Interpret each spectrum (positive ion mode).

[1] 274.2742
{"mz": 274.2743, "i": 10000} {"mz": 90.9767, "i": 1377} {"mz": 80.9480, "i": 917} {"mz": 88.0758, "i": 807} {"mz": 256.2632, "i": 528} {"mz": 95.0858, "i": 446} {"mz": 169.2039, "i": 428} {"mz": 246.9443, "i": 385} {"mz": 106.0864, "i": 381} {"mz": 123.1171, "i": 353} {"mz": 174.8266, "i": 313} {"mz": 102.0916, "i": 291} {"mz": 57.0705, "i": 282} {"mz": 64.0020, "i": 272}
Composition C16H36NO2+; not identified further. RT = 4.4 min

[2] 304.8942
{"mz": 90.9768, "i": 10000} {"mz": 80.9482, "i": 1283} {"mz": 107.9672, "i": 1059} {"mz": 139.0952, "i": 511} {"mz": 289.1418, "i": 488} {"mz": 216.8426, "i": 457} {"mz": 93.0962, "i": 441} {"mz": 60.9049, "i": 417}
Likely inorganic or metal-containing ion. A better scan would help confirm this. RT = 4.4 min

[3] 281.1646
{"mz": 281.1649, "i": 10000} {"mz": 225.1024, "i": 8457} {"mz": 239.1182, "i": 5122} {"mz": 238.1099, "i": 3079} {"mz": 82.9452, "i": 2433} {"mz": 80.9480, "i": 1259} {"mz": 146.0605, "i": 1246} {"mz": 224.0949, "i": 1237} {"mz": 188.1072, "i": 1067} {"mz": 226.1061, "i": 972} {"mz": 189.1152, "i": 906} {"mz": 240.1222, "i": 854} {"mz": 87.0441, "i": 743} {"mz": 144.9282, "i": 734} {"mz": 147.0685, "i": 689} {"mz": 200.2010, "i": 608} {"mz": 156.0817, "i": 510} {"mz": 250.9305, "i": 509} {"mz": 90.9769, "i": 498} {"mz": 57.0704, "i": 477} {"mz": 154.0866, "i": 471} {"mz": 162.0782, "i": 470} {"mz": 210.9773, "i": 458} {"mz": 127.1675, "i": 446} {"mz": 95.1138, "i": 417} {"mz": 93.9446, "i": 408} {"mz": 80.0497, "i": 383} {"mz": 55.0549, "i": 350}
Best ion formula, uncertain: C18H21N2O+. RT = 4.4 min.
Peak assignments: 281.1649 precursor; 239.1182 C15H15N2O+; 238.1099 C15H14N2O+•; 225.1024 C14H13N2O+; 224.0949 C14H12N2O+•; 189.1152 C12H15NO+•; 188.1072 C12H14NO+; 156.0817 C11H10N+; 146.0605 C9H8NO+; 80.0497 C5H6N+; 57.0704 C4H9+; 55.0549 C4H7+

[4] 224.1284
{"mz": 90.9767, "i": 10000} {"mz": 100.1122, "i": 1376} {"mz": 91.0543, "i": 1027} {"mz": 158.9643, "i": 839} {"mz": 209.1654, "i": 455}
Low-mass fragments fit 100.1122 C6H14N+, 91.0543 C7H7+. Formula: undetermined. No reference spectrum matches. RT = 4.4 min

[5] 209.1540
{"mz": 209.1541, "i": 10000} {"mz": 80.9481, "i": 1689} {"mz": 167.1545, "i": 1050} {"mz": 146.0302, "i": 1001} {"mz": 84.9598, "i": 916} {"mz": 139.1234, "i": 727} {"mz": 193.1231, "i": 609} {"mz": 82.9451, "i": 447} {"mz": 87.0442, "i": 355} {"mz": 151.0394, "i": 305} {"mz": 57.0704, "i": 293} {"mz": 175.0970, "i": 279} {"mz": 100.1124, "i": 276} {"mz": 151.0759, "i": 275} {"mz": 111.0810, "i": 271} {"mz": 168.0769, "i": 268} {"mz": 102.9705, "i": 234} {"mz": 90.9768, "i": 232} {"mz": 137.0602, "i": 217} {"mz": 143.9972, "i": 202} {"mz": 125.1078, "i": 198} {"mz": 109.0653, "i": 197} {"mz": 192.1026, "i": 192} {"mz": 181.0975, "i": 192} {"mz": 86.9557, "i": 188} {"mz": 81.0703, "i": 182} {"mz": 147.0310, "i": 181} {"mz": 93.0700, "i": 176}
Best ion formula, uncertain: C13H21O2+. A better scan would help confirm this. RT = 4.4 min

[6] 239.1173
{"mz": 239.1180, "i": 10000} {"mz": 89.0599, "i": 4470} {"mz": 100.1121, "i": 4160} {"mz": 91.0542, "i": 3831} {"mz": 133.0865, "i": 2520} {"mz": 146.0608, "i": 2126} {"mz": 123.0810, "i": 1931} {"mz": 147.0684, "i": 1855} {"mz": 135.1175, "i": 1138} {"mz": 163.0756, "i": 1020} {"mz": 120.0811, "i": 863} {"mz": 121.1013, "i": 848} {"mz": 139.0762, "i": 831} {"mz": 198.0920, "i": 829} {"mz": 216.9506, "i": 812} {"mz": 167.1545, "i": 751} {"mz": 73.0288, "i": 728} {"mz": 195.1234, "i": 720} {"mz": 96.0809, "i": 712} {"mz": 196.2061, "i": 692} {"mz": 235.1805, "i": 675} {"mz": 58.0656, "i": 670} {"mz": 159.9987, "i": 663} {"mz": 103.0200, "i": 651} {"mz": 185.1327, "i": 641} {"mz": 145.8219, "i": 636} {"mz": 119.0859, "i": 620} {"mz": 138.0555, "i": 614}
Best ion formula, uncertain: C15H15N2O+. A better scan would help confirm this. RT = 4.5 min

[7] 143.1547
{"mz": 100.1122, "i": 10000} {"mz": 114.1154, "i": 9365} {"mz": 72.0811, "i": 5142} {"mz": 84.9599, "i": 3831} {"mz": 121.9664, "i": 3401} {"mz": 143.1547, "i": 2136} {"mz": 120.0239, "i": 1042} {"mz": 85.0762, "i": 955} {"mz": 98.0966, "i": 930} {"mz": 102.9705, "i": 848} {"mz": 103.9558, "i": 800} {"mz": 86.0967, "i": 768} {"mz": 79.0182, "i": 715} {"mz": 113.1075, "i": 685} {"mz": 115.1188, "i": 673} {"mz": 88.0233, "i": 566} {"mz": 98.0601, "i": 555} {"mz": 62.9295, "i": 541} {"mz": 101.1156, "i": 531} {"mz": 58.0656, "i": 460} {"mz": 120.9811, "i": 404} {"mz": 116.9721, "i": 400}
Best ion formula, uncertain: C8H19N2+. RT = 4.5 min.
Peak assignments: 143.1547 precursor; 113.1075 C6H13N2+; 100.1122 C6H14N+; 98.0966 C6H12N+; 86.0967 C5H12N+; 85.0762 C4H9N2+; 72.0811 C4H10N+; 58.0656 C3H8N+

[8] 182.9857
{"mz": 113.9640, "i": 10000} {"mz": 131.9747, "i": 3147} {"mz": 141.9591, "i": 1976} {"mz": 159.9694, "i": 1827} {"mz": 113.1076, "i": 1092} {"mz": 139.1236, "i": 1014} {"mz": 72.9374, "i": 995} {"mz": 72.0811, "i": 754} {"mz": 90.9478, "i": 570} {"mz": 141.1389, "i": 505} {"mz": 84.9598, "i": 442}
Likely inorganic or metal-containing ion. RT = 4.5 min

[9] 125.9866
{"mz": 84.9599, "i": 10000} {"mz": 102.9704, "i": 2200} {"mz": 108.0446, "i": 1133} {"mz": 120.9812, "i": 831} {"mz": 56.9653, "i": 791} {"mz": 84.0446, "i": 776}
Likely calcium adduct ion: CaC3H4NO2+. RT = 4.5 min

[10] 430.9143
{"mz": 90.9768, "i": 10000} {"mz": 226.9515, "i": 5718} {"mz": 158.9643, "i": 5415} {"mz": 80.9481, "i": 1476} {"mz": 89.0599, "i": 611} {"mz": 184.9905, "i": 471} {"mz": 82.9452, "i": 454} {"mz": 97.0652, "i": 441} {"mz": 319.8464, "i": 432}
Likely salt cluster ion: C6H6O12Na7+. RT = 4.5 min

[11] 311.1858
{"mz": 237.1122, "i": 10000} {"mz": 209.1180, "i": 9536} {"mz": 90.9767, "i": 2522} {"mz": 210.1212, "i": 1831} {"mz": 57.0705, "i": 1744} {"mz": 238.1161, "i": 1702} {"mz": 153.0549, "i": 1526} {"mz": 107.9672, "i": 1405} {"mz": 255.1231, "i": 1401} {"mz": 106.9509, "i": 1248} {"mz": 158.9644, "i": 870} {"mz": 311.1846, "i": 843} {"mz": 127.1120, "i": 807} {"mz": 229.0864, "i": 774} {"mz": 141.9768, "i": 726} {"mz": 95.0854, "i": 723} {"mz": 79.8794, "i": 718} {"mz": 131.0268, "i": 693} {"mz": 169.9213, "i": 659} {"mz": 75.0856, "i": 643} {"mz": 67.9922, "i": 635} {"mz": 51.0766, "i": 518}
Ion C17H27O5+, likely [M+H]+ of C17H26O5; structure open. A better scan would help confirm this. RT = 4.5 min.
Peak assignments: 311.1846 precursor; 255.1231 C13H19O5+; 237.1122 C13H17O4+; 209.1180 C12H17O3+; 153.0549 C8H9O3+; 127.1120 C8H15O+; 95.0854 C7H11+; 57.0705 C4H9+

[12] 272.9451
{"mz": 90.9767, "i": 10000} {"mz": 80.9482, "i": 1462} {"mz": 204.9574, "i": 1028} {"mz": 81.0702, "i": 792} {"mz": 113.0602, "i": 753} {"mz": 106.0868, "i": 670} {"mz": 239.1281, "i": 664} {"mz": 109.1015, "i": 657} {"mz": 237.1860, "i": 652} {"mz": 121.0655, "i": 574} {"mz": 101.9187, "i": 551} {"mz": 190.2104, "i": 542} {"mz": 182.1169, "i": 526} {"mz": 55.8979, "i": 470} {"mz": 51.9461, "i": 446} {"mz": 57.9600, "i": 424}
Likely inorganic or metal-containing ion. RT = 4.5 min

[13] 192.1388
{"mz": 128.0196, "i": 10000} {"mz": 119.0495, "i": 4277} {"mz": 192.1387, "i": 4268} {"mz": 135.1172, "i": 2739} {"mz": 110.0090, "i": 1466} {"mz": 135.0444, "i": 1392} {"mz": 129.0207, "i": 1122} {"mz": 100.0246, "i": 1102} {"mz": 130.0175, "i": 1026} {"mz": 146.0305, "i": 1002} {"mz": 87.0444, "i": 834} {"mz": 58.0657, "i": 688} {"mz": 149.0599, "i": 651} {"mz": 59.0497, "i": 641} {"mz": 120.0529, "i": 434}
Best ion formula, uncertain: C12H18NO+. Much of the strong signal is not assigned to this ion. RT = 4.5 min

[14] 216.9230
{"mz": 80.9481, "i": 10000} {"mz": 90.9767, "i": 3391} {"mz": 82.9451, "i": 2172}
Likely salt cluster ion: C2O2ClF3Na3+. RT = 4.6 min

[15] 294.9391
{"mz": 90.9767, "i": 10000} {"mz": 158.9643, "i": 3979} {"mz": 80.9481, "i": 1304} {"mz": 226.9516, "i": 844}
Likely inorganic or metal-containing ion. RT = 4.6 min

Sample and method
MS platform: Q Exactive
Run type: blank
Dataset: IBD Stool Samples Metabolomics
Repository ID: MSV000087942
